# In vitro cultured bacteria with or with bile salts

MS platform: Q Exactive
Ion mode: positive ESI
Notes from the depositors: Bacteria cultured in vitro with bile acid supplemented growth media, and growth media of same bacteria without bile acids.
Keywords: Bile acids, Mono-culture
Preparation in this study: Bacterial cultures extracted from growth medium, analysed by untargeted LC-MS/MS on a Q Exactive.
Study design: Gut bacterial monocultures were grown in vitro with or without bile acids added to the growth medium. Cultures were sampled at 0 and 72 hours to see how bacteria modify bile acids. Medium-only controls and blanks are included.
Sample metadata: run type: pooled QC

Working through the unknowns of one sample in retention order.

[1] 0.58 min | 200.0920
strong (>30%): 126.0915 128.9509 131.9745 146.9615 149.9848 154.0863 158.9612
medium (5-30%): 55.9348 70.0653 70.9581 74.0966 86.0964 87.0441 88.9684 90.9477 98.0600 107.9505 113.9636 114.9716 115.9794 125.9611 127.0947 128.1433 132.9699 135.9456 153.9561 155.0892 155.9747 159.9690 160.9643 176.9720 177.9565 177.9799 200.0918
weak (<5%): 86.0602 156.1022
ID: Ion formula probably C9H14NO4+. This ion alone may not settle the call. Some main peaks are unassigned, so the spectrum may be mixed.

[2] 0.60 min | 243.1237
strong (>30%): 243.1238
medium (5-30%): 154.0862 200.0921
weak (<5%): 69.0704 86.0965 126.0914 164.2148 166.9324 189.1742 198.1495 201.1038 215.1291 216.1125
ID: Mass differences fit CO to 215.1291. Low-mass fragments fit 86.0965 C5H12N+, 69.0704 C5H9+. Often a marker: 86.0965 (leucine or isoleucine immonium); isomers are possible. No confident formula. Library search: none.

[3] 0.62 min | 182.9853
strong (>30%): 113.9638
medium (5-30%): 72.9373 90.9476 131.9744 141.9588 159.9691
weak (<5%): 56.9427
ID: Reads as inorganic or metal-containing ion.

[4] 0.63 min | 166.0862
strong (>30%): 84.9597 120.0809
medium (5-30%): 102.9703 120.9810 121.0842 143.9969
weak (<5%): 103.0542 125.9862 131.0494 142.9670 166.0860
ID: The ion is C9H12NO2+. A better scan would help confirm this. Some main peaks are unassigned, so the spectrum may be mixed.

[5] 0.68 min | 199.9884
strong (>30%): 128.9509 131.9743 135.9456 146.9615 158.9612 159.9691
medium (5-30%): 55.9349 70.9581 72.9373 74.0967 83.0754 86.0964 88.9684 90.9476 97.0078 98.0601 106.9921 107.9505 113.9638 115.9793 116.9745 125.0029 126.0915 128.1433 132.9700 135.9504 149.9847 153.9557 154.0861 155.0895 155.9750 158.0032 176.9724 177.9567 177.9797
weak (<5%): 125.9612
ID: Reads as inorganic or metal-containing ion.

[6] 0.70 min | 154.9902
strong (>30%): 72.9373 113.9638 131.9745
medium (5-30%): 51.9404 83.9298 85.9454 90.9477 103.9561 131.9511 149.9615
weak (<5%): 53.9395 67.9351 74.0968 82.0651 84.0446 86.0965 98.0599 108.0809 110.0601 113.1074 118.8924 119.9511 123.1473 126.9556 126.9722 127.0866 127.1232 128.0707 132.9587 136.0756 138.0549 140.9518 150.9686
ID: Reads as inorganic or metal-containing ion.

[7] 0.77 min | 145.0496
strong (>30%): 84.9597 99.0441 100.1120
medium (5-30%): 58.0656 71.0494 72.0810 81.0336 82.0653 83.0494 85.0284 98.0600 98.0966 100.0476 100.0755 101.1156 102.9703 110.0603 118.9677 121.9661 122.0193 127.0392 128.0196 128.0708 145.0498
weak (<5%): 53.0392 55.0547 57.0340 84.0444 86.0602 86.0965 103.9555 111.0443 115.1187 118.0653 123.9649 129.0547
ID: The ion is C6H9O4+. Some main peaks are unassigned, so the spectrum may be mixed.

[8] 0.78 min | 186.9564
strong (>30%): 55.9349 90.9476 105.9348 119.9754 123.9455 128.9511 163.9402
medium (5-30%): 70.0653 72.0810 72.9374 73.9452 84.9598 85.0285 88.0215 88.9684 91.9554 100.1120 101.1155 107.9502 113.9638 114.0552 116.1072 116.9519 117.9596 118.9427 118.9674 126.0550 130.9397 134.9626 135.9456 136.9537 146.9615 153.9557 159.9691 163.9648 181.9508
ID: Reads as inorganic or metal-containing ion.

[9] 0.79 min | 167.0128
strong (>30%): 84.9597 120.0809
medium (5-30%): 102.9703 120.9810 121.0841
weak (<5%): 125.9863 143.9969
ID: Reads as calcium adduct ion (CaC5H7N2O2+).

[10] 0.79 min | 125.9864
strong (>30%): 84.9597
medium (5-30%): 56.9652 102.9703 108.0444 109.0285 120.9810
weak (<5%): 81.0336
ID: Reads as calcium adduct ion (CaC3H4NO2+).

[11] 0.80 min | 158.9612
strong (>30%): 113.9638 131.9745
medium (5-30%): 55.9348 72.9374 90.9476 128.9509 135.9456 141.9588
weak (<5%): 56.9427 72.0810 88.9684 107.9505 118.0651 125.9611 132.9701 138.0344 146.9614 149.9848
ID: Reads as inorganic or metal-containing ion.

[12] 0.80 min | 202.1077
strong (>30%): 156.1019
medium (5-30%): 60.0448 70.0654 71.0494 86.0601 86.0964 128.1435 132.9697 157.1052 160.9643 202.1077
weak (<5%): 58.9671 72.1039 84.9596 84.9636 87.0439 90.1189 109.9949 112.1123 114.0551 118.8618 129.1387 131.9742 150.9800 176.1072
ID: C9H16NO4+; most likely C9H15NO4 as [M+H]+. No structure assigned. Class: Carboxylic acids and derivatives.
Structure candidates for C9H15NO4 [M+H]+, most likely first: CC(C)C(=O)C(=O)NCCCC(=O)O (in silico): 7% | CCC(C(=O)O)N1CCCC1C(=O)O: 7% | CCCC(=O)C(=O)NCCCC(=O)O (in silico): 5% | none of these: 81%
Annotated peaks: 60.0448 C2H6NO+ | 70.0654 C4H8N+ | 71.0494 C4H7O+ | 86.0601 C4H8NO+ | 86.0964 C5H12N+ | 112.1123 C7H14N+ loss of C2H2O4 | 156.1019 C8H14NO2+ loss of CH2O2 | 202.1077 precursor

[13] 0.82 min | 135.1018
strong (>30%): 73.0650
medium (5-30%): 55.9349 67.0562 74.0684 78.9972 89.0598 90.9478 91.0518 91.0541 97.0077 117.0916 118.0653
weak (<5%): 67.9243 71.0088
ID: Likely 2-(2-Ethoxyethoxy)ethanol, CCOCCOCCO (C6H14O3, [M+H]+).
Structure candidates for C6H14O3 [M+H]+, most likely first: 2-(2-Ethoxyethoxy)ethanol, CCOCCOCCO: 76% | none of these: 24%
Annotated peaks: 73.0650 C4H9O+ loss of C2H6O2 | 89.0598 C4H9O2+ loss of C2H6O | 117.0916 C6H13O2+ loss of H2O

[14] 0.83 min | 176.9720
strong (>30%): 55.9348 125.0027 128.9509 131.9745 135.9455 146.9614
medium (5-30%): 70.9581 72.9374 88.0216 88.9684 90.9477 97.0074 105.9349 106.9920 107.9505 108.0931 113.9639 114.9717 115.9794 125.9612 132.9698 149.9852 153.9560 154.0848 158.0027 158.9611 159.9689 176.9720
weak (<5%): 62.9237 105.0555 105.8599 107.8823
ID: Reads as inorganic or metal-containing ion.

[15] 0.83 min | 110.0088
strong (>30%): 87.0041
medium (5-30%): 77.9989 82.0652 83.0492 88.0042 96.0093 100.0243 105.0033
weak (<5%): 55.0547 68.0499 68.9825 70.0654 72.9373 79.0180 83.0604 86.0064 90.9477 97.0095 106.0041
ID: Reads as magnesium adduct ion (MgC3H4NO2+).
